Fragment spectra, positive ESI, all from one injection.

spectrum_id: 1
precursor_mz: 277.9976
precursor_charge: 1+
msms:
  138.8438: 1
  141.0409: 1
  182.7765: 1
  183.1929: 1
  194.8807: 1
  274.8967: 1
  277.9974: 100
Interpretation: Likely inorganic or metal-containing ion. Eluted at 154 s.

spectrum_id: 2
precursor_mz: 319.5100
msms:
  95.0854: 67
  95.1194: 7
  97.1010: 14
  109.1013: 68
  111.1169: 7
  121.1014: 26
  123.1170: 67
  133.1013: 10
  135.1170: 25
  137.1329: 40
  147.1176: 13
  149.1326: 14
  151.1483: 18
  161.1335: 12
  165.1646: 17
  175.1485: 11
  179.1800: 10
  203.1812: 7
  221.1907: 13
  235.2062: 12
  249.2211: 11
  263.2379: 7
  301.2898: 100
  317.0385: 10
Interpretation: Fragments with one fitting formula: 111.1169 C8H15+, 109.1013 C8H13+, 97.1010 C7H13+, 95.0854 C7H11+. Eluted at 735 s.

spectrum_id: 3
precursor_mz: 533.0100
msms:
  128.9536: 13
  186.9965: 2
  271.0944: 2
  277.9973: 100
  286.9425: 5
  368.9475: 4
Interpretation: Tentative composition C19H17BrF3N4O4S+. Eluted at 171 s.

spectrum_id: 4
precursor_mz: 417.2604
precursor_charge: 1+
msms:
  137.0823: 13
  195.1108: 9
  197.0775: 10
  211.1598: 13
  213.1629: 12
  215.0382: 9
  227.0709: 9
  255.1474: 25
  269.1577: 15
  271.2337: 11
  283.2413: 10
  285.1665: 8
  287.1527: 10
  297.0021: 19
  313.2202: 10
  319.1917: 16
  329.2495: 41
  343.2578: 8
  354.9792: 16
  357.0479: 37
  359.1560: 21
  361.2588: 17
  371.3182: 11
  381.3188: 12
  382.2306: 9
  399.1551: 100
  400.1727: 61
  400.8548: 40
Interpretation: Fragments with one fitting formula: 137.0823 C6H9N4+. Eluted at 37 s.

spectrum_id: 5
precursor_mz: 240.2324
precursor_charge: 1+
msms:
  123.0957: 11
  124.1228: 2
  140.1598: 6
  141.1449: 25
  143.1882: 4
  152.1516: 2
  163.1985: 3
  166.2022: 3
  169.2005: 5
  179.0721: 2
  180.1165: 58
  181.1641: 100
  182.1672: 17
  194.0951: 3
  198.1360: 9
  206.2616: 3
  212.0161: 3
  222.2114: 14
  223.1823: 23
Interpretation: Tentative composition C15H30NO+. A better scan would help confirm this. Eluted at 1770 s.

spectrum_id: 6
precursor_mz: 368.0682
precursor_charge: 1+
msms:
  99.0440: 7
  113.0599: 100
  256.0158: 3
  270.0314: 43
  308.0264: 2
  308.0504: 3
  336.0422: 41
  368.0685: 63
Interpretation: Formula candidates: C19H15NO5P+, score 0.24; C20H15ClNO4+, score 0.17. Losses from the precursor: CH4O to 336.0422. Fragments with one fitting formula: 113.0599 C6H9O2+, 99.0440 C5H7O2+. Eluted at 174 s.

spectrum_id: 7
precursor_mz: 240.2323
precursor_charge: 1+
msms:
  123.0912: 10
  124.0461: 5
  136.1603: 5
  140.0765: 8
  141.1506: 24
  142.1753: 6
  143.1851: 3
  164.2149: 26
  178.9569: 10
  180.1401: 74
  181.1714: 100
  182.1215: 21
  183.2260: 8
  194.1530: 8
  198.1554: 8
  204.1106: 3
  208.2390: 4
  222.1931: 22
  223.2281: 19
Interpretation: Tentative composition C15H30NO+. A better scan would help confirm this. Eluted at 1849 s.

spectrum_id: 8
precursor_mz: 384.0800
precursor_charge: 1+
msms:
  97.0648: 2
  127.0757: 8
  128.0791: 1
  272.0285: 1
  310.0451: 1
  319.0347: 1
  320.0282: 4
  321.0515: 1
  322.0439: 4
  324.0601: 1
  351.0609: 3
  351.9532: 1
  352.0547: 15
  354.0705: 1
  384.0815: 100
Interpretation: Losses from the precursor: CH4O to 352.0547. Fragments with one fitting formula: 127.0757 C7H11O2+, 97.0648 C6H9O+. Eluted at 198 s.

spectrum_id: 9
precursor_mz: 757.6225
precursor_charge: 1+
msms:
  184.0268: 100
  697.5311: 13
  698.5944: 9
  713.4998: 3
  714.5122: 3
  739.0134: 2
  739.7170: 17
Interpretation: Formula candidates: C43H86N2O6P+, score 0.21. Eluted at 1237 s.

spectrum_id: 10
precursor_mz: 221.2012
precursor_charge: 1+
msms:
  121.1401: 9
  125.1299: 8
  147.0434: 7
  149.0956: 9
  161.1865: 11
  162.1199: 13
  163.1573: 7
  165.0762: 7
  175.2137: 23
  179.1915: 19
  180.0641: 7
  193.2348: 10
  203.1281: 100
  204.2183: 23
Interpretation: Losses from the precursor: C2H2O to 179.1915. Eluted at 1284 s.

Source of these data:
Mass spectrometer: LTQ Velos ETD
Run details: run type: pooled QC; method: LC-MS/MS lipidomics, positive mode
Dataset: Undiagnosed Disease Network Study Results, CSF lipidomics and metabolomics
